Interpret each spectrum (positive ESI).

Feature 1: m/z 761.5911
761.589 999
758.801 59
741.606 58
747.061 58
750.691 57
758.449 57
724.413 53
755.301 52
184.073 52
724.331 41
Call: Ion formula probably C42H83NO8P+. The selected precursor is its M+1 isotope peak. tR 14.7 min.

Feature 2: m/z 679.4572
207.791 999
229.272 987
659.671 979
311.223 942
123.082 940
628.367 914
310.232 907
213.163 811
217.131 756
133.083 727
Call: Not annotated. tR 15.0 min.

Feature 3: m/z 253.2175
141.092 999 C8H13O2+
253.217 358 C16H29O2+ precursor
57.070 260 C4H9+
165.054 210
149.097 168
197.153 143 C12H21O2+ loss of C4H8
58.065 138
113.058 126
153.127 105 C10H17O+
211.164 105
Call: Ion formula probably C16H29O2+. tR 15.2 min.

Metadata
Organism: Mus musculus
MS platform: 6545 Q-TOF LC/MS
Preparation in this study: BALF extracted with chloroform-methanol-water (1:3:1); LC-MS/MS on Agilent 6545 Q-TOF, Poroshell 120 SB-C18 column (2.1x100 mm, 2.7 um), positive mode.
Study design: Bronchoalveolar lavage fluid from mice with or without induced acute respiratory distress syndrome (ARDS) was profiled by untargeted metabolomics. ARDS mice were treated with engineered extracellular vesicles carrying IL10 or IL4, compared with LPS-only and sham groups and healthy controls.
Treatment: LPS-induced ARDS, no EV
Health: ARDS model
Extract: chloroform-methanol-water (1:3:1)
Material: bronchoalveolar lavage fluid
Latitude and longitude as deposited: 40.00 N, 83.02 W
Study: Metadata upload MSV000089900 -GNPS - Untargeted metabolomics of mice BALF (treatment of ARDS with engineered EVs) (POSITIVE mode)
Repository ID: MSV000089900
